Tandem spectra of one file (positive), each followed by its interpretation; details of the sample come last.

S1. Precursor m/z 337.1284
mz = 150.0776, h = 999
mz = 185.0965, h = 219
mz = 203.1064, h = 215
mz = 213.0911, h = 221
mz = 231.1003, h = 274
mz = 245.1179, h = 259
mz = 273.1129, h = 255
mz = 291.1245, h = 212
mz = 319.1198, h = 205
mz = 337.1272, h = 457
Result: Losses from the precursor: H2O to 319.1198, CH2O2 to 291.1245, CH2O2 + H2O to 273.1129. Ion formula C17H21O7+; adduct and structure open. A better scan would help confirm this. Confidence 0.97. Observed at 224 s.

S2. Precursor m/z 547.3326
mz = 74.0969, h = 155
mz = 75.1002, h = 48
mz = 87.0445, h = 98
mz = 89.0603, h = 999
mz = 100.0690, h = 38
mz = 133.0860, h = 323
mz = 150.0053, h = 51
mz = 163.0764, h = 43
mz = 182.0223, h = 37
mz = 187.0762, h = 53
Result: Main product ions: 133.0860 C6H13O3+, 89.0603 C4H9O2+. [M+H]+ of C24H50O13, probably dodecaethylene glycol, OCCOCCOCCOCCOCCOCCOCCOCCOCCOCCOCCOCCO. Confidence 0.81. Observed at 225 s.
Ranked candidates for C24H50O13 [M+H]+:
dodecaethylene glycol, OCCOCCOCCOCCOCCOCCOCCOCCOCCOCCOCCOCCO: 0.81
none of these: 0.19

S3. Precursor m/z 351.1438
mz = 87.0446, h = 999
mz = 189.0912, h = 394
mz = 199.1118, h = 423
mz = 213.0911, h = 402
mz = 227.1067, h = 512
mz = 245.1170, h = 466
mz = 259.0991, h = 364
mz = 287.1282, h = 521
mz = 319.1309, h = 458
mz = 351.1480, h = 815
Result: Losses from the precursor: CH2O2 + H2O to 287.1282, C6H10O5 to 189.0912. Small ions: 87.0446 C4H7O2+. Formula: undetermined. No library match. Observed at 226 s.

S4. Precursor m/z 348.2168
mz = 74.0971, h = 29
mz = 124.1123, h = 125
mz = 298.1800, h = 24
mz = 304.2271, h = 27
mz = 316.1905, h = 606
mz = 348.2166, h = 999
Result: Losses from the precursor: CH4O to 316.1905. Peaks explained: 304.2271 C19H30NO2+, 124.1123 C8H14N+, 74.0971 C4H12N+. Ion C20H30NO4+, likely [M+H]+ of C20H29NO4; structure open. Observed at 226 s.

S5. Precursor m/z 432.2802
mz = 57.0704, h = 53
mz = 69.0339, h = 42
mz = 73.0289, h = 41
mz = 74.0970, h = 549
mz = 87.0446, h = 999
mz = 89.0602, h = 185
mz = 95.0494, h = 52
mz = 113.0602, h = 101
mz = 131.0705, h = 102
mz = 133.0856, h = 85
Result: Peaks explained: 131.0705 C6H11O3+, 113.0602 C6H9O2+, 89.0602 C4H9O2+, 87.0446 C4H7O2+. Best ion formula, uncertain: C18H42NO10+. Confidence 0.78. Observed at 227 s.

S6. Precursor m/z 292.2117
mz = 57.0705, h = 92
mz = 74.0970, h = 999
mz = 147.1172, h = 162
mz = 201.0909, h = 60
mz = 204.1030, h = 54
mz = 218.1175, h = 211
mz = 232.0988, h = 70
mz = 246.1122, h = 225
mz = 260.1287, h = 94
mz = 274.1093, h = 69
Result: Best ion formula, uncertain: C14H30NO5+. This ion alone may not settle the call. Confidence 0.66. Observed at 228 s.

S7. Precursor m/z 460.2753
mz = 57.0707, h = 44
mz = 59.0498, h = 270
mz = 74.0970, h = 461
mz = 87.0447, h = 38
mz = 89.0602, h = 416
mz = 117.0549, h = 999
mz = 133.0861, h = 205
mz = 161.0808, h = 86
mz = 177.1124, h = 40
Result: Best ion formula, uncertain: C19H42NO11+. Class: Carboxylic acids and derivatives. Confidence 0.79. Observed at 230 s.

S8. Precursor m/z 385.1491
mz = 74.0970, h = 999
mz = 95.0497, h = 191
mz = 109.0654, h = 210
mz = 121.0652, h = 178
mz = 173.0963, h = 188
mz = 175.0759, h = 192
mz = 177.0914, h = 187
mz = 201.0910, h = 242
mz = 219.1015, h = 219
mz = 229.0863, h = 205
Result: Fragment formulas: 219.1015 C13H15O3+, 201.0910 C13H13O2+, 175.0759 C11H11O2+, 173.0963 C12H13O+, 109.0654 C7H9O+, 95.0497 C6H7O+. Ion C18H25O9+, likely [M+H]+ of C18H24O9; structure open. Confidence 0.90. Observed at 232 s.

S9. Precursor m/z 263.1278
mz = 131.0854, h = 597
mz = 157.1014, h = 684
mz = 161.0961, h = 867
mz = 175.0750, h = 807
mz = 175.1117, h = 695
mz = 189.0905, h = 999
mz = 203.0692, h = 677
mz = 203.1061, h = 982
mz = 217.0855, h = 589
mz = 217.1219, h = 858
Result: Losses from the precursor: CH2O2 to 217.1219, C2H6O to 217.0855, C2H4O2 to 203.1061, C5H8O4 to 131.0854. Small ions: 161.0961 C11H13O+, 157.1014 C12H13+. Formula: undetermined. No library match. Observed at 232 s.

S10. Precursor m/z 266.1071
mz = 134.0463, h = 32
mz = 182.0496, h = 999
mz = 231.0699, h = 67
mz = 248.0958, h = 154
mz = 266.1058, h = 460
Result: [M+H]+ of C11H15N5OS, probably CSc1nc(NCC=C(C)CO)c2[nH]cnc2n1. Class: Imidazopyrimidines. Confidence 0.80. Observed at 233 s.
Ranked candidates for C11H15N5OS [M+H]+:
CSc1nc(NCC=C(C)CO)c2[nH]cnc2n1: 0.80
none of these: 0.20

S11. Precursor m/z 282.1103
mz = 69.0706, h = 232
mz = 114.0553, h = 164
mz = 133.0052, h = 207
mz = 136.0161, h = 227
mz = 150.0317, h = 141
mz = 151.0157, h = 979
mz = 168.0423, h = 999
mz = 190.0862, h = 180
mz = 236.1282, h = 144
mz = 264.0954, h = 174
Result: Reads as calcium adduct ion (CaC8H22N2O6+). Confidence 0.60. Observed at 233 s.

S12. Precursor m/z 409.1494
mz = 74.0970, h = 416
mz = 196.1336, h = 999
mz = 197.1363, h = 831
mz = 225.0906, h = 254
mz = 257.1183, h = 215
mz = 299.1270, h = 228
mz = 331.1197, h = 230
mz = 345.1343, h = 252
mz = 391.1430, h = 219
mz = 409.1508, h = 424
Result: Losses from the precursor: CH2O2 + H2O to 345.1343. Fragment formulas: 345.1343 C19H21O6+, 257.1183 C16H17O3+. Ion C20H25O9+, likely [M+H]+ of C20H24O9; structure open. Confidence 0.96. Observed at 234 s.

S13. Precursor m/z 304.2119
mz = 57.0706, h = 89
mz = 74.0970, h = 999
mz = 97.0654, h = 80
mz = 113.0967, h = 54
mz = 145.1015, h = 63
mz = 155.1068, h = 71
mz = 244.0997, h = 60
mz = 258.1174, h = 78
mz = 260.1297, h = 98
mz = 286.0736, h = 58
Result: Candidate ion formulas, none certain: C15H30NO5+ (48% of fragment height). Assuming C15H30NO5+: fragments: 155.1068 C9H15O2+, 97.0654 C6H9O+, 74.0970 C4H12N+, 57.0706 C4H9+. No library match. Observed at 235 s.

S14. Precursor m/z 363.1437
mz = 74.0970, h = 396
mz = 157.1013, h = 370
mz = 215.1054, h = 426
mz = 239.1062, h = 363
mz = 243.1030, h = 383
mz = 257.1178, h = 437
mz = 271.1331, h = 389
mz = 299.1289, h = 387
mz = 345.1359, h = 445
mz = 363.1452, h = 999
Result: Losses from the precursor: CH2O2 + H2O to 299.1289. Ion formula C19H23O7+; adduct and structure open. Confidence 1.00. Observed at 236 s.

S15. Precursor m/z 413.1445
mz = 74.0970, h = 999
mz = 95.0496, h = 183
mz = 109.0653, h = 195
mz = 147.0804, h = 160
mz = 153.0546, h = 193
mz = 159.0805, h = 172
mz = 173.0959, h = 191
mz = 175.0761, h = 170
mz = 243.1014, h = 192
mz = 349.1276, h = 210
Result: Best ion formula, uncertain: C19H25O10+. Confidence 0.71. Observed at 239 s.

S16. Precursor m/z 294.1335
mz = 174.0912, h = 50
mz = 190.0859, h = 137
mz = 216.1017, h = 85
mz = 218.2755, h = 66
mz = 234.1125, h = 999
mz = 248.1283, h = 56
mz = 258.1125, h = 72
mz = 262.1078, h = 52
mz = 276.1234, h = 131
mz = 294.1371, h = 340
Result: Losses from the precursor: H2O to 276.1234, C2H4O2 to 234.1125. Fragments: 276.1234 C15H18NO4+, 234.1125 C13H16NO3+, 190.0859 C11H12NO2+. Ion C15H20NO5+, likely [M+H]+ of C15H19NO5; structure open. Confidence 0.73. Observed at 240 s.

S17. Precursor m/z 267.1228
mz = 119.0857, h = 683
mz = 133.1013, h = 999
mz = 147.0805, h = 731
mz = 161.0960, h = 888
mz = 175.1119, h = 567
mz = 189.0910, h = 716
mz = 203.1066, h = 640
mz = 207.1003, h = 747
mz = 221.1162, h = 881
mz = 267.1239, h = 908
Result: Losses from the precursor: CH2O2 + H2O to 203.1066. Fragment formulas: 161.0960 C11H13O+, 133.1013 C10H13+. Ion C14H19O5+, likely [M+H]+ of C14H18O5; structure open. Confidence 0.84. Observed at 240 s.
Ranked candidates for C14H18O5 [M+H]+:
CC1C(=O)OC2C(=O)C3(CCC(=O)O3)C(C)CCC12: 0.15
CC12OC3CC4OC(=O)CC5CCCC(C3)(O1)C54O2: 0.04
none of these: 0.81

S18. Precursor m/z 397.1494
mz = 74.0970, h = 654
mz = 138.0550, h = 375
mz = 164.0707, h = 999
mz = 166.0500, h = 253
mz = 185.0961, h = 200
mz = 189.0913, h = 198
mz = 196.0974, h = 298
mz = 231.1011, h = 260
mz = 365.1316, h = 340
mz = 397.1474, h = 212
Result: Ion C19H25O9+, likely [M+H]+ of C19H24O9; structure open. Confidence 0.91. Observed at 241 s.

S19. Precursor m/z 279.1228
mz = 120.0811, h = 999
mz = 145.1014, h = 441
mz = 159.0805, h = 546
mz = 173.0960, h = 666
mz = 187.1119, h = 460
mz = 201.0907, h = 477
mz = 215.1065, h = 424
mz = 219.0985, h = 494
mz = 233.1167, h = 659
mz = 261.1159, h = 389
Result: Losses from the precursor: CH2O2 + H2O to 215.1065. Small ions: 159.0805 C11H11O+, 145.1014 C11H13+, 120.0811 C8H10N+. Formula: undetermined. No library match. Observed at 242 s.

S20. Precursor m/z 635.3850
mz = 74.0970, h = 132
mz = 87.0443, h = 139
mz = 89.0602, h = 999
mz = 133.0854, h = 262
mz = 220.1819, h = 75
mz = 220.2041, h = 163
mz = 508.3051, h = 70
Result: [M+H]+ of C28H58O15, probably HO-PEG14-OH, OCCOCCOCCOCCOCCOCCOCCOCCOCCOCCOCCOCCOCCOCCO. Confidence 0.80. Observed at 244 s.
Ranked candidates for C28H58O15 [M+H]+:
HO-PEG14-OH, OCCOCCOCCOCCOCCOCCOCCOCCOCCOCCOCCOCCOCCOCCO: 0.80
none of these: 0.20

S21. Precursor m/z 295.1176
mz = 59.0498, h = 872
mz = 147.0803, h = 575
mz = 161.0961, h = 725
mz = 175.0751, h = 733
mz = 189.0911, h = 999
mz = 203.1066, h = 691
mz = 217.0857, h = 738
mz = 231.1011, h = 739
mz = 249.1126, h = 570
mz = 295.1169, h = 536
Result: Losses from the precursor: CH2O2 to 249.1126, CH2O2 + H2O to 231.1011. Ion C15H19O6+, likely [M+H]+ of C15H18O6; structure open. Confidence 0.84. Observed at 246 s.

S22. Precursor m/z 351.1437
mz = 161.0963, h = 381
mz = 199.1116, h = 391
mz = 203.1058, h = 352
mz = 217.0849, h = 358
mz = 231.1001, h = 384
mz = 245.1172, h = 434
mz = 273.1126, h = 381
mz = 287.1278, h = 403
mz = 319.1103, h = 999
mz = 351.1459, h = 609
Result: Losses from the precursor: CH2O2 + H2O to 287.1278. Ion C18H23O7+, likely [M+H]+ of C18H22O7; structure open. A better scan would help confirm this. Confidence 0.85. Observed at 249 s.

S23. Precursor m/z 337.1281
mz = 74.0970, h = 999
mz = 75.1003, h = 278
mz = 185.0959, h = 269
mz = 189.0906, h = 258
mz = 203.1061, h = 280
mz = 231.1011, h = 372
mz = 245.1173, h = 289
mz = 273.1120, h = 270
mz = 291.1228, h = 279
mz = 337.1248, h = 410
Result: Losses from the precursor: CH2O2 to 291.1228, CH2O2 + H2O to 273.1120. Ion C17H21O7+, likely [M+H]+ of C17H20O7; structure open. Confidence 0.85. Observed at 252 s.

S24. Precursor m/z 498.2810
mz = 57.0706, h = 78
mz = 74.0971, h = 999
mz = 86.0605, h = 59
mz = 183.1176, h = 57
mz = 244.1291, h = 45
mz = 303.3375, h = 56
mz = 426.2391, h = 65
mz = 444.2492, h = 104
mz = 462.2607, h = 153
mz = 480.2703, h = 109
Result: Losses from the precursor: 2 H2O to 462.2607. Best ion formula, uncertain: C22H45NO9P+. This spectrum alone may not be enough to confirm it. Confidence 0.50. Observed at 252 s.

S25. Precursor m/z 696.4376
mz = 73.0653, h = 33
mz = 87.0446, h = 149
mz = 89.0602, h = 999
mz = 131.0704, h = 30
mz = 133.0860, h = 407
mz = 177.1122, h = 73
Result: [M+NH4]+ of C30H62O16, probably HO-PEG15-OH, OCCOCCOCCOCCOCCOCCOCCOCCOCCOCCOCCOCCOCCOCCOCCO. Class: Organooxygen compounds. Confidence 0.89. Observed at 252 s.
Ranked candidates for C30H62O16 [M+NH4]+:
HO-PEG15-OH, OCCOCCOCCOCCOCCOCCOCCOCCOCCOCCOCCOCCOCCOCCOCCO: 0.89
none of these: 0.11

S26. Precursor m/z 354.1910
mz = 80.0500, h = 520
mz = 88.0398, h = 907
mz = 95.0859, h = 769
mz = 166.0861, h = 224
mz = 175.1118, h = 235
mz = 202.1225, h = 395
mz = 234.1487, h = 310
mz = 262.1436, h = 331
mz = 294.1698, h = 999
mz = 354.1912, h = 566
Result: Losses from the precursor: C2H4O2 to 294.1698. Ion C18H28NO6+, likely [M+H]+ of C18H27NO6; structure open. Confidence 0.97. Observed at 255 s.
Ranked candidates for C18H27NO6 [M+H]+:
COC(=O)CC1C(C(C)=CC=CC(C)C(=O)OC)CNC1C(=O)OC (in silico): 0.14
none of these: 0.86

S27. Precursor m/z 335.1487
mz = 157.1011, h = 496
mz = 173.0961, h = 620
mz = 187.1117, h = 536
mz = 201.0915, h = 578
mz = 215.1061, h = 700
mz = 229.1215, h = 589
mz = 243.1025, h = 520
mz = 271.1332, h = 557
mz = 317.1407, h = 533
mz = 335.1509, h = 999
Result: Losses from the precursor: CH2O2 + H2O to 271.1332, C6H10O5 to 173.0961. Peaks explained: 271.1332 C17H19O3+, 201.0915 C13H13O2+, 187.1117 C13H15O+, 173.0961 C12H13O+. Ion formula C18H23O6+; adduct and structure open. Confidence 1.00. Observed at 256 s.

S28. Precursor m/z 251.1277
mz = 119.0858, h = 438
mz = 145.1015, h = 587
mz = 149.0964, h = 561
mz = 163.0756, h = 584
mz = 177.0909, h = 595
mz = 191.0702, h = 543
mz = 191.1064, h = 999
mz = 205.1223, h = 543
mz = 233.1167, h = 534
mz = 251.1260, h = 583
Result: Losses from the precursor: H2O to 233.1167, CH2O2 to 205.1223, C2H4O2 to 191.1064, C5H8O4 to 119.0858. Small ions: 149.0964 C10H13O+, 145.1015 C11H13+, 119.0858 C9H11+. Formula: undetermined. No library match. Observed at 257 s.

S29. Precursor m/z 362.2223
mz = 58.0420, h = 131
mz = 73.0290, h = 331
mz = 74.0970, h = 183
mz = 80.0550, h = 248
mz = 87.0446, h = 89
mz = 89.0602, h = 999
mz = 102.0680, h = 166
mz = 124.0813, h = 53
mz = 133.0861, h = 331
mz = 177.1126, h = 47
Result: Small ions: 133.0861 C6H13O3+, 89.0602 C4H9O2+, 73.0290 C3H5O2+. Formula: undetermined. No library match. Observed at 259 s.

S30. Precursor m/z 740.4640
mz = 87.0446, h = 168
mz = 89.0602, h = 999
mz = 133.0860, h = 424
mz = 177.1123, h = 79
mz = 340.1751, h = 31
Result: Peaks explained: 177.1123 C8H17O4+, 133.0860 C6H13O3+, 89.0602 C4H9O2+, 87.0446 C4H7O2+. [M+NH4]+ of C32H66O17, probably HO-PEG16-OH, OCCOCCOCCOCCOCCOCCOCCOCCOCCOCCOCCOCCOCCOCCOCCOCCO. Class: Organooxygen compounds. Confidence 0.84. Observed at 260 s.
Ranked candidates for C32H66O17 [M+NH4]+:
HO-PEG16-OH, OCCOCCOCCOCCOCCOCCOCCOCCOCCOCCOCCOCCOCCOCCOCCOCCO: 0.84
none of these: 0.16

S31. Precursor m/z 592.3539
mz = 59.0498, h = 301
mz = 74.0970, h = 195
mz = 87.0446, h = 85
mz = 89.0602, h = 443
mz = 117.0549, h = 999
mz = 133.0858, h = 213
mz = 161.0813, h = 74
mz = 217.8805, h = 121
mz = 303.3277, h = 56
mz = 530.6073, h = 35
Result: Tentatively COC(=O)COCCOCCOCCOCCOCCOCCOCCOCCOCCOCCOCCO (C25H50O14, [M+NH4]+). Confidence 0.64. Observed at 264 s.
Ranked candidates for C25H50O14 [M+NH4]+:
COC(=O)COCCOCCOCCOCCOCCOCCOCCOCCOCCOCCOCCO: 0.64
O=C(O)CCOCCOCCOCCOCCOCCOCCOCCOCCOCCOCCOCCO: 0.06
none of these: 0.30

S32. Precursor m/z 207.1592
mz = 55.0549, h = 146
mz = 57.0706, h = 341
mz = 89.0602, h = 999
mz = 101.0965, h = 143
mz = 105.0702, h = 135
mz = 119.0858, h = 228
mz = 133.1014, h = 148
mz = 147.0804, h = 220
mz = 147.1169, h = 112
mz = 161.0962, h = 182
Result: Likely Triethylene glycol monobutyl ether, CCCCOCCOCCOCCO or a close isomer (C10H22O4, [M+H]+). Confidence 0.74. Observed at 266 s.
Ranked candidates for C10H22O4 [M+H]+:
Triethylene glycol monobutyl ether, CCCCOCCOCCOCCO: 0.50
none of these: 0.50

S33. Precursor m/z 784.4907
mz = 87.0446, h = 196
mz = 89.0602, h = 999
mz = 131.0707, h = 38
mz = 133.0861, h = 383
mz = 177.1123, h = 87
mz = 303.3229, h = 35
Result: [M+NH4]+ of C34H70O18, probably HO-PEG17-OH, OCCOCCOCCOCCOCCOCCOCCOCCOCCOCCOCCOCCOCCOCCOCCOCCOCCO. Confidence 0.87. Observed at 267 s.
Ranked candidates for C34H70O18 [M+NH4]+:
HO-PEG17-OH, OCCOCCOCCOCCOCCOCCOCCOCCOCCOCCOCCOCCOCCOCCOCCOCCOCCO: 0.87
none of these: 0.13

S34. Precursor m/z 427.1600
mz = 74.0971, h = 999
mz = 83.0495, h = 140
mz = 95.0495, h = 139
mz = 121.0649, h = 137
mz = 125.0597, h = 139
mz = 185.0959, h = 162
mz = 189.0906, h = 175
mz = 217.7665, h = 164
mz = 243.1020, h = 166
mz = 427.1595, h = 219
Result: Fragment formulas: 243.1020 C15H15O3+, 189.0906 C12H13O2+. Best ion formula, uncertain: C20H27O10+. Confidence 0.61. Observed at 271 s.

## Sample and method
Source given for the study: environmental samples
Instrument: Q Exactive HF
Preparation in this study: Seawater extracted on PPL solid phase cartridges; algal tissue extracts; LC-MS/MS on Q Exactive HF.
Material: seawater dissolved organic matter
Water position: Mid_water
Extract: PPL solid phase extraction
Setting: kelp forest site 2
Dataset: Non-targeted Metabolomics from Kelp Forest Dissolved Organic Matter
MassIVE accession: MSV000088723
